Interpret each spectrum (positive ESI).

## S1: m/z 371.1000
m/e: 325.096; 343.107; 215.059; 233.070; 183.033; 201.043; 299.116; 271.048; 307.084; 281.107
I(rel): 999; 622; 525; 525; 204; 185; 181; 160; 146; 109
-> Precursor loses CH2O2 to 325.096, CH2O2 + H2O to 307.084. No confident formula. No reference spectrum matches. Retention time: 5.1 min.

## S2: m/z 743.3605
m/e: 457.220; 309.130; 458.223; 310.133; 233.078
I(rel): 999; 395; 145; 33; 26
ann: C24H34NaO7+; C14H22NaO6+; -; -; -
-> Likely formula C38H56O13 ([M+Na]+, ion C38H56NaO13+). (p = 0.86). Retention time: 5.1 min.

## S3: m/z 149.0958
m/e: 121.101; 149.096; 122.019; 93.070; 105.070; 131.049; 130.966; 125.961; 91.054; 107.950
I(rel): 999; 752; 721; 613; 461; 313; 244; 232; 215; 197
ann: C9H13+ (loss of CO); precursor; -; C7H9+ (loss of C3H4O); C8H9+ (loss of C2H4O); -; -; -; C7H7+ (loss of C3H6O); -
-> Likely formula C10H12O ([M+H]+, ion C10H13O+). (p = 0.71). Retention time: 5.1 min.
Structure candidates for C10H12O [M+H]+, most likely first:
- Mesitaldehyde, Cc1cc(C)c(C=O)c(C)c1: 6%
- 2,4,5-trimethylbenzaldehyde, Cc1cc(C)c(C=O)cc1C: 4%
- other: 90%

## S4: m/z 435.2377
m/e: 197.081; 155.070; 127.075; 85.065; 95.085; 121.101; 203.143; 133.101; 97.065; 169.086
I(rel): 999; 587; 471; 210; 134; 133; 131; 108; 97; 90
ann: C10H13O4+; C8H11O3+; C7H11O2+; C5H9O+; C7H11+; C9H13+; C14H19O+; C10H13+; C6H9O+; C9H13O3+
-> Likely Verrucosidinol, COc1c(C)c(C(C)(O)C(O)C(C)=CC(C)=CC2(C)OC(C)C3(C)OC23)oc(=O)c1C or a close isomer (C24H34O7, [M+H]+). (p = 0.74). Retention time: 5.1 min.
Structure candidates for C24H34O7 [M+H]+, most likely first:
- Penicyrone B, COc1c(C)c(C(C)(O)C=C(C)C(O)C(C)=CC2(C)OC(C)C3(C)OC23)oc(=O)c1C: 30%
- Verrucosidinol, COc1c(C)c(C(C)(O)C(O)C(C)=CC(C)=CC2(C)OC(C)C3(C)OC23)oc(=O)c1C: 10%
- Methyl norpenicyrone, COc1cc(=O)oc(C(C)(O)C=C(C)C(OC)C(C)=CC2(C)OC(C)C3(C)OC23)c1C: 7%
- COc1c(C)c(C(C)=CC(C)=CC(C)(O)C(O)C2(C)OC(C)C3(C)OC32)oc(=O)c1C (in silico): 4%
- other: 49%

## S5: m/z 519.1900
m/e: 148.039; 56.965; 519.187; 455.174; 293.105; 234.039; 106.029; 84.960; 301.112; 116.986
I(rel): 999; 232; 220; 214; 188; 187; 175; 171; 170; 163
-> Precursor loses CH2O2 + H2O to 455.174. No confident formula. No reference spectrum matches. Retention time: 5.1 min.

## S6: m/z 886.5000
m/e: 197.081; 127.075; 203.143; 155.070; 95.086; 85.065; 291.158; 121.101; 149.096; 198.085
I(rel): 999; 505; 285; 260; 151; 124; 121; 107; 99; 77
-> By mass alone: 155.070 C8H11O3+, 149.096 C10H13O+, 127.075 C7H11O2+, 121.101 C9H13+, 95.086 C7H11+, 85.065 C5H9O+. No confident formula. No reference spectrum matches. Retention time: 5.1 min.

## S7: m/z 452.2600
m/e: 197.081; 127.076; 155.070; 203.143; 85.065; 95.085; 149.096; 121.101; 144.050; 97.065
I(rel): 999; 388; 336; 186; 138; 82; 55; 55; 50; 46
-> By mass alone: 155.070 C8H11O3+, 127.076 C7H11O2+, 121.101 C9H13+, 95.085 C7H11+, 85.065 C5H9O+. Tentative formulas, best first: C19H38N3O9+, score 0.17. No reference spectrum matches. Retention time: 5.1 min.

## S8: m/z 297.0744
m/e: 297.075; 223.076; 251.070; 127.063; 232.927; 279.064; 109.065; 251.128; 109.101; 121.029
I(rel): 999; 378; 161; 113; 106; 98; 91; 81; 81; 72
ann: precursor; C15H11O2+ (loss of C2H2O3); C16H11O3+ (loss of CH2O2); -; -; C17H11O4+ (loss of H2O); -; -; -; C7H5O2+ (loss of C10H8O3)
-> Tentative composition C17H13O5+. A better scan would help confirm this. (p = 0.69). Retention time: 5.1 min.

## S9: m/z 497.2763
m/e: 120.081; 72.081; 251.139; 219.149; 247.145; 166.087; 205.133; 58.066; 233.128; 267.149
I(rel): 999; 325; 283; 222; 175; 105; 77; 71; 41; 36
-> By mass alone: 120.081 C8H10N+, 72.081 C4H10N+, 58.066 C3H8N+. Possible markers: 120.081 (phenylalanine immonium). Tentative formulas, best first: C27H37N4O5+, score 0.13. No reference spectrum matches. Retention time: 5.1 min.

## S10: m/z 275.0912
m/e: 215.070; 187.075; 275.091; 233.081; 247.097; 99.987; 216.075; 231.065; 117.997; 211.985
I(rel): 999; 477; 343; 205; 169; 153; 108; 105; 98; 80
ann: C13H11O3+ (loss of C2H4O2); C12H11O2+ (loss of C3H4O3); precursor; C13H13O4+ (loss of C2H2O); C14H15O4+ (loss of CO); -; -; C13H11O4+ (loss of C2H4O); -; -
-> Tentative composition C15H15O5+. (p = 0.67). Retention time: 5.2 min.

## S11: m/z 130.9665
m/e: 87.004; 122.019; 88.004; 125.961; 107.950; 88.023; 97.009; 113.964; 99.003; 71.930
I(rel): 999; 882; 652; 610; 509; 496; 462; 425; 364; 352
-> Reads as iron adduct ion (FeC2H5NO2+). (p = 0.97). Retention time: 5.2 min.

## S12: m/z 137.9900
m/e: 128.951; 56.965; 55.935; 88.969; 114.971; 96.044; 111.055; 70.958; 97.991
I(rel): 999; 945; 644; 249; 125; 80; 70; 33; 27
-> Likely inorganic or metal-containing ion. (p = 0.80). Retention time: 5.2 min.

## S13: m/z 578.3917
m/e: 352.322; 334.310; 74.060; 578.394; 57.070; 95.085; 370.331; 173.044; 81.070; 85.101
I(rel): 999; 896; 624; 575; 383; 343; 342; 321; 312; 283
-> Tentative formulas, best first: C29H56NO10+, score 0.61. The first would be C29H55NO10 as [M+H]+. Under C29H56NO10+: fragment formulas: 370.331 C22H44NO3+, 352.322 C22H42NO2+, 334.310 C22H40NO+, 173.044 C7H9O5+, 95.085 C7H11+, 85.101 C6H13+, 81.070 C6H9+, 74.060 C3H8NO+, 57.070 C4H9+. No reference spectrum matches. Retention time: 5.2 min.

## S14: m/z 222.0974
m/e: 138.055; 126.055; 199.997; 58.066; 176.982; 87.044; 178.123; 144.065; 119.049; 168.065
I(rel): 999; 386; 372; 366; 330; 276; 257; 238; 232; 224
ann: C7H8NO2+ (loss of CH8O4); C6H8NO2+ (loss of C2H8O4); -; C3H8N+ (loss of C5H8O6); -; C4H7O2+ (loss of C4H9NO4); -; C6H10NO3+ (loss of C2H6O3); -; C8H10NO3+ (loss of 3 H2O)
-> [M+H]+ of C8H15NO6; a weak lead is N-acetylglucosamine, CC(=O)NC1C(O)OC(CO)C(O)C1O or something close to it. (p = 0.58). Retention time: 5.3 min.
Structure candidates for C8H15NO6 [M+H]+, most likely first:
- N-acetylglucosamine, CC(=O)NC1C(O)OC(CO)C(O)C1O: 28%
- N-Acetyl-D-Mannosamine, CC(=O)NC(C=O)C(O)C(O)C(O)CO: 22%
- CC(=O)NC1C(O)C(O)OC(CO)C1O: 4%
- other: 46%

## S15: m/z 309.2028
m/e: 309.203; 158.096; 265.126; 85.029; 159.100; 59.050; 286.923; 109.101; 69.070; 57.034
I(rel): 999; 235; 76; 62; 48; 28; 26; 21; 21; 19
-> Tentative composition C16H30NaO4+. This spectrum alone may not be enough to confirm it. Retention time: 5.3 min.

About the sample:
Mass spectrometer: Q-Exactive plus
Material: NIH standard mixture
Dose: concentration level 1
Run type: standard
Method: MS1 resolution 17K, TOP8
Study: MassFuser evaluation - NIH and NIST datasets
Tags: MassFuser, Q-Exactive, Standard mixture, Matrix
